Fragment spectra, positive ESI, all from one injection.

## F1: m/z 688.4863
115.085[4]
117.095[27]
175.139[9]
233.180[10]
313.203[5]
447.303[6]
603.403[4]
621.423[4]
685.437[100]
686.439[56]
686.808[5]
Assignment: Best ion formula, uncertain: C44H67NO3P+. This ion alone may not settle the call. Some main peaks are unassigned, so the spectrum may be mixed. Elutes at 7.5 min.

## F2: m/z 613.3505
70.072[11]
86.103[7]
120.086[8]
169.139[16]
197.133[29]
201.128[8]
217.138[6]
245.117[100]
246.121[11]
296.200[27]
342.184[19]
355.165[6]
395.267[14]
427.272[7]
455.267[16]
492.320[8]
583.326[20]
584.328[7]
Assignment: Best ion formula, uncertain: C29H49N4O10+. Elutes at 3.8 min.
Peak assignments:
- 492.320 C24H46NO9+
- 427.272 C23H39O7+
- 355.165 C15H23N4O6+
- 245.117 C15H17O3+
- 201.128 C14H17O+
- 197.133 C15H17+

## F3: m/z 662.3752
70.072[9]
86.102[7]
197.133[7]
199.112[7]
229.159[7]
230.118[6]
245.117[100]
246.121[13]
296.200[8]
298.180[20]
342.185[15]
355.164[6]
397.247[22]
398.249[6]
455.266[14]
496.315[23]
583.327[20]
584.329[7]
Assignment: Formula candidates: C32H56NO13+ (score 0.17, explains 87%). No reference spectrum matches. Elutes at 3.8 min.

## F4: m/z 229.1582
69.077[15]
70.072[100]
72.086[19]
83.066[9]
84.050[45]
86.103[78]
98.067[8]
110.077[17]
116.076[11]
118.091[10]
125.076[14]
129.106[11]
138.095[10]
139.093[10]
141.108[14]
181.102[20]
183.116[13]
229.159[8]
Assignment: Neutral losses: C2H6O to 183.116. No formula scored well. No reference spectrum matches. Elutes at 0.5 min.

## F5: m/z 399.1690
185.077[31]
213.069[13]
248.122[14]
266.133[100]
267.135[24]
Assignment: Ion C20H23N4O5+, likely [M+H]+ of C20H22N4O5; structure open. This scan alone may not settle the call. Elutes at 4.5 min.
Chance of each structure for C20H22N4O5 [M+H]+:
- CC(C)C(NC(=O)c1cc2c(cn1)[nH]c1ccccc12)C(=O)NC(CO)C(=O)O (in silico), p=18%
- other, p=82%
Peak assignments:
- 213.069 C17H9+

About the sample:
Organism: Staphylococcus aureus
MS platform: maXis
Preparation in this study: Untargeted reversed-phase C18 HRLC-MS/MS on a maXis instrument.
Sample metadata: method: RP-C18 untargeted LC-MS/MS, maXis; medium: RPMI
Study: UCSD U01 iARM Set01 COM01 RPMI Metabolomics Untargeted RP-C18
Keywords: UCSD U01
